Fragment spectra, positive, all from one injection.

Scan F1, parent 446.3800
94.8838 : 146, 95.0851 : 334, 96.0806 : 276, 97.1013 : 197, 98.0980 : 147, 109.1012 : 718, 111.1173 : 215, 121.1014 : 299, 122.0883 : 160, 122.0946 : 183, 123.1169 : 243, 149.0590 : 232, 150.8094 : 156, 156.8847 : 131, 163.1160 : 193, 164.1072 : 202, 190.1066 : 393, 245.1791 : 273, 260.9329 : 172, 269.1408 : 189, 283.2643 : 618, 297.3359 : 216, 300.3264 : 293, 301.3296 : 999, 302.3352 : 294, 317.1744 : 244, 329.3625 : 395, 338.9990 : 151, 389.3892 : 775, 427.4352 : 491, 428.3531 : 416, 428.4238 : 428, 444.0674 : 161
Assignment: Small ions: 123.1169 C9H15+, 121.1014 C9H13+, 111.1173 C8H15+, 109.1012 C8H13+, 97.1013 C7H13+, 96.0806 C6H10N+, 95.0851 C7H11+. Retention time: 29.3 min.

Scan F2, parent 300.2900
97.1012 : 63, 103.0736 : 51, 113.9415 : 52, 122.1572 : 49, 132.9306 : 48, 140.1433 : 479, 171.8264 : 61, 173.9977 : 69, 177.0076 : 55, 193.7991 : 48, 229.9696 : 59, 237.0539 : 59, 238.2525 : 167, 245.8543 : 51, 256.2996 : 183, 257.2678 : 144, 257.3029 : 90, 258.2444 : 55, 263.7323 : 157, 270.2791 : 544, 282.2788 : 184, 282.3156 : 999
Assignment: Best ion formula, uncertain: C18H38NO2+. Retention time: 29.3 min.
Candidates for C18H37NO2 [M+H]+, with the chance of each: 0.14 2-[2-hydroxyethyl(tetradec-1-enyl)amino]ethanol, CCCCCCCCCCCCC=CN(CCO)CCO | 0.86 something else
Peak assignments: 97.1012 C7H13+ | 140.1433 C9H18N+ | 238.2525 C16H32N+ | 256.2996 C17H38N+ | 258.2444 C15H32NO2+ | 270.2791 C17H36NO+ | 282.2788 C18H36NO+

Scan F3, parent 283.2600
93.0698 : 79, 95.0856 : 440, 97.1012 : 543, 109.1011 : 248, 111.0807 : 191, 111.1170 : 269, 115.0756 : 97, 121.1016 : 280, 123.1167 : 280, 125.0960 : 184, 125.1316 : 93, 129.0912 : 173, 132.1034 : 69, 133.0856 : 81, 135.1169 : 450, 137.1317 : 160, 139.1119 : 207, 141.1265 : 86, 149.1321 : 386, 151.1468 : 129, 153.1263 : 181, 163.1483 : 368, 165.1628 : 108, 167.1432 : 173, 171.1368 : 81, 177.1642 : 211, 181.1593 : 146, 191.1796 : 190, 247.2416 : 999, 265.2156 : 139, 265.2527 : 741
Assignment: Not annotated. Retention time: 29.4 min.

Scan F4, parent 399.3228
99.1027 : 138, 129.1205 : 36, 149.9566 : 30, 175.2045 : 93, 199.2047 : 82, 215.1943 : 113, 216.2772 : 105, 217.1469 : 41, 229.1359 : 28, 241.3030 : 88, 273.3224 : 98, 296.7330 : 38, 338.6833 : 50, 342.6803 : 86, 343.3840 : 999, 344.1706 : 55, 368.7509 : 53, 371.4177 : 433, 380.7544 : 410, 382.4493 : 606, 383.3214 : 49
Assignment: Best ion formula, uncertain: C27H43O2+. A better scan would help confirm this. Some main peaks are unassigned, so the spectrum may be mixed. Retention time: 29.5 min.

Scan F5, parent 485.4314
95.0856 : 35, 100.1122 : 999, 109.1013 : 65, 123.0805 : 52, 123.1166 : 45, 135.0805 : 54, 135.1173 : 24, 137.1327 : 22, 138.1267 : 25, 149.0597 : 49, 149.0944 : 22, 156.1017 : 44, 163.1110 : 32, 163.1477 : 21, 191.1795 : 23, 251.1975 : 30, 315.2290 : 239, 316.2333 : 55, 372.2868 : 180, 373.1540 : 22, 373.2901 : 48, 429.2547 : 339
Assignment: Small ions: 109.1013 C8H13+, 100.1122 C6H14N+. Retention time: 29.5 min.

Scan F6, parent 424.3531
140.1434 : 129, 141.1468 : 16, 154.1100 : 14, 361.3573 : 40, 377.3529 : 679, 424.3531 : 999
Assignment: Small ions: 140.1434 C9H18N+. Formula candidates: C24H46N3O3+ (87% of fragment height). Top candidate: [M+H]+ of C24H45N3O3. Retention time: 29.6 min.

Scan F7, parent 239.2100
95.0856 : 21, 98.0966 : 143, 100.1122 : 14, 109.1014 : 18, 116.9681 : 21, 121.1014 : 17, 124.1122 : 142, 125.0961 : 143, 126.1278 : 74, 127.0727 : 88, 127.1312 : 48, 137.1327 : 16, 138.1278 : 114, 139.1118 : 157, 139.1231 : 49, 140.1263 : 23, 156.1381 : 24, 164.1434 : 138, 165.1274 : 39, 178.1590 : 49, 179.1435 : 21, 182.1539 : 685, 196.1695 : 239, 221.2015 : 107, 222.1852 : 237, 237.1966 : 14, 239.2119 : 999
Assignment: C14H27N2O+; most likely C14H26N2O as [M+H]+. No structure assigned. Retention time: 29.6 min.
Peak assignments: 98.0966 C6H12N+ | 124.1122 C8H14N+ | 125.0961 C8H13O+ | 126.1278 C8H16N+ | 138.1278 C9H16N+ | 139.1118 C9H15O+ | 139.1231 C8H15N2+ | 164.1434 C11H18N+ | 165.1274 C11H17O+ | 178.1590 C12H20N+ | 182.1539 C11H20NO+ | 196.1695 C12H22NO+ | 221.2015 C14H25N2+ | 222.1852 C14H24NO+ | 239.2119 C14H27N2O+ precursor

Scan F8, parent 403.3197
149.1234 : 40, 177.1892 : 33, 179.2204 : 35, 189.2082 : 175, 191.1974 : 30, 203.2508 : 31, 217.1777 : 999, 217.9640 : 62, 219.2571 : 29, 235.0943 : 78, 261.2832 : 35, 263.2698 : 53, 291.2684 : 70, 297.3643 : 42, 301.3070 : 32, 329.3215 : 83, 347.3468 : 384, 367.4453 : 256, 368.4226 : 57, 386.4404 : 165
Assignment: Best ion formula, uncertain: C26H43O3+. A better scan would help confirm this. Retention time: 29.7 min.

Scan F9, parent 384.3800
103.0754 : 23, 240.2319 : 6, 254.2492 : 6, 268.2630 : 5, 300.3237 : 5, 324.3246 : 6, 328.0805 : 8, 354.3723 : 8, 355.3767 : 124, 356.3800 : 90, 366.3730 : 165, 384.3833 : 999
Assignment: Best ion formula, uncertain: C24H50NO2+. Retention time: 29.7 min.

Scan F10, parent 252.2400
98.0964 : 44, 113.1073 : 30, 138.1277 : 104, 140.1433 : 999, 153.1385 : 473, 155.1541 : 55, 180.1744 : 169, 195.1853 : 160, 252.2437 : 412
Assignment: C15H30N3+; most likely C15H29N3 as [M+H]+. No structure assigned. Retention time: 29.8 min.
Peak assignments: 98.0964 C6H12N+ | 138.1277 C9H16N+ | 140.1433 C9H18N+ | 153.1385 C9H17N2+ | 155.1541 C9H19N2+ | 180.1744 C12H22N+ | 195.1853 C12H23N2+ | 252.2437 C15H30N3+ precursor

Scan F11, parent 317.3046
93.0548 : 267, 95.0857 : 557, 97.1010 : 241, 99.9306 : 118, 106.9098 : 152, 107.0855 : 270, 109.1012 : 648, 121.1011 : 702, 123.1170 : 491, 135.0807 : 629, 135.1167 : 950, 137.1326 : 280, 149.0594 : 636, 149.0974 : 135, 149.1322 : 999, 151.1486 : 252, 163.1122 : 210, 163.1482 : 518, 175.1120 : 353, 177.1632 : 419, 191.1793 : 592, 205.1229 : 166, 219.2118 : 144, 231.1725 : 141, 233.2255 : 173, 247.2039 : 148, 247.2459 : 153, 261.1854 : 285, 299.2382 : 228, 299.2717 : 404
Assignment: Tentatively the lipid MG O-16:0 (C19H40O3, [M+H]+). Retention time: 29.9 min.
Peak assignments: 93.0548 C3H9O3+ | 95.0857 C7H11+ | 97.1010 C7H13+ | 107.0855 C8H11+ | 109.1012 C8H13+ | 121.1011 C9H13+ | 123.1170 C9H15+ | 135.1167 C10H15+ | 137.1326 C10H17+ | 149.1322 C11H17+ | 151.1486 C11H19+ | 163.1482 C12H19+ | 219.2118 C16H27+ | 233.2255 C17H29+

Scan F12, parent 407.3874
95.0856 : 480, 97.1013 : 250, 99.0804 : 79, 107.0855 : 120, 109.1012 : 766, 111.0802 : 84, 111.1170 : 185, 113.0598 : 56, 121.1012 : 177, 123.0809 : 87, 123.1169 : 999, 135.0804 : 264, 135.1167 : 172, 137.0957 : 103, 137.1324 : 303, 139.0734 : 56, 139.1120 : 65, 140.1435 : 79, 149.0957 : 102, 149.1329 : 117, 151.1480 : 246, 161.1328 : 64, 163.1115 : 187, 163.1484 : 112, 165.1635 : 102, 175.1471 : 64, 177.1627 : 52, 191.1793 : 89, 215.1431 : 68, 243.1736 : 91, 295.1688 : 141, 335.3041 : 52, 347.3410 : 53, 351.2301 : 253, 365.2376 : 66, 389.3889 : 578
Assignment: Probably FA 27:2, C27H50O2, as [M+H]+. Retention time: 29.9 min.
Peak assignments: 95.0856 C7H11+ | 97.1013 C7H13+ | 99.0804 C6H11O+ | 107.0855 C8H11+ | 109.1012 C8H13+ | 111.0802 C7H11O+ | 111.1170 C8H15+ | 113.0598 C6H9O2+ | 121.1012 C9H13+ | 123.0809 C8H11O+ | 123.1169 C9H15+ | 135.0804 C9H11O+ | 135.1167 C10H15+ | 137.0957 C9H13O+ | 137.1324 C10H17+ | 139.1120 C9H15O+ | 149.0957 C10H13O+ | 149.1329 C11H17+ | 151.1480 C11H19+ | 161.1328 C12H17+ | 163.1115 C11H15O+ | 163.1484 C12H19+ | 165.1635 C12H21+ | 191.1793 C14H23+

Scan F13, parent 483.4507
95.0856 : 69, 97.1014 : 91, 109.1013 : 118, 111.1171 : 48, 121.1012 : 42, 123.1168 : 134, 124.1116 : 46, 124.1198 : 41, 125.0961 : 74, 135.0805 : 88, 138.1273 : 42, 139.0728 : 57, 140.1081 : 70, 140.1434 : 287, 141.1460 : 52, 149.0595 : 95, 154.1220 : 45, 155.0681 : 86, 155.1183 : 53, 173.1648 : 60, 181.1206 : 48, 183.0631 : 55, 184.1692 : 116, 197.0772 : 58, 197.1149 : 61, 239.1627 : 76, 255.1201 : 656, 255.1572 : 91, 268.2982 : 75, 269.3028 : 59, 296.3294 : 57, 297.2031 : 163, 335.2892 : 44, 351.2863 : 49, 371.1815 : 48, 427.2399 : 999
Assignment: Small ions: 155.1183 C8H15N2O+, 140.1434 C9H18N+, 140.1081 C8H14NO+, 123.1168 C9H15+, 109.1013 C8H13+, 97.1014 C7H13+, 95.0856 C7H11+. Retention time: 29.9 min.

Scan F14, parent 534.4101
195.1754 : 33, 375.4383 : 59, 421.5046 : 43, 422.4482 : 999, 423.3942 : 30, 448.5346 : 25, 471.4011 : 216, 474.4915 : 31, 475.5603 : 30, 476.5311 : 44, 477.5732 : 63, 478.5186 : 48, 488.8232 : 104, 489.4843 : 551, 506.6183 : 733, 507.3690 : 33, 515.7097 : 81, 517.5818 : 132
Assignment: Best ion formula, uncertain: C30H57NNaO5+. A better scan would help confirm this. Some main peaks are unassigned, so the spectrum may be mixed. Retention time: 30.0 min.

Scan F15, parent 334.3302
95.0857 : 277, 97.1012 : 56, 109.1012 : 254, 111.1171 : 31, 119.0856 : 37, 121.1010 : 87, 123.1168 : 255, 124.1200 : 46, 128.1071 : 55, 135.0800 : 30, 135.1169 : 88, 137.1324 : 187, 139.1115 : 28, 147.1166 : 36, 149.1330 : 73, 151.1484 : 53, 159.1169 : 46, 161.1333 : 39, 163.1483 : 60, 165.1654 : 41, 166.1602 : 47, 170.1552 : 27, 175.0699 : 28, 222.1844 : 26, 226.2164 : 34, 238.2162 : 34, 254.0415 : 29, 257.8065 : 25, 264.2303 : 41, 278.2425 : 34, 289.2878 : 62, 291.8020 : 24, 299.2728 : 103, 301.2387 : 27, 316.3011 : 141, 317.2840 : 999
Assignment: Small ions: 123.1168 C9H15+, 121.1010 C9H13+, 109.1012 C8H13+, 97.1012 C7H13+, 95.0857 C7H11+. Retention time: 30.0 min.

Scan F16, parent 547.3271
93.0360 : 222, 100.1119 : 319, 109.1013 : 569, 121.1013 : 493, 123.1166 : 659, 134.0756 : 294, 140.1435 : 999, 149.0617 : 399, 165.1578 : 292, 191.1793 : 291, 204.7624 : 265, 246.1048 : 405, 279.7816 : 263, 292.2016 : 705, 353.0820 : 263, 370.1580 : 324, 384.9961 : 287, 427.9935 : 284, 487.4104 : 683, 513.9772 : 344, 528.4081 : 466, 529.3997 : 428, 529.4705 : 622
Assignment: Small ions: 140.1435 C9H18N+, 123.1166 C9H15+, 121.1013 C9H13+, 109.1013 C8H13+, 100.1119 C6H14N+. Retention time: 30.1 min.

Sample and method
Species: Homo sapiens
Instrument: LTQ Orbitrap Velos
Material: primary human airway epithelial cells
Time: 12 h
Treatment: icMERS-CoV infection
Method: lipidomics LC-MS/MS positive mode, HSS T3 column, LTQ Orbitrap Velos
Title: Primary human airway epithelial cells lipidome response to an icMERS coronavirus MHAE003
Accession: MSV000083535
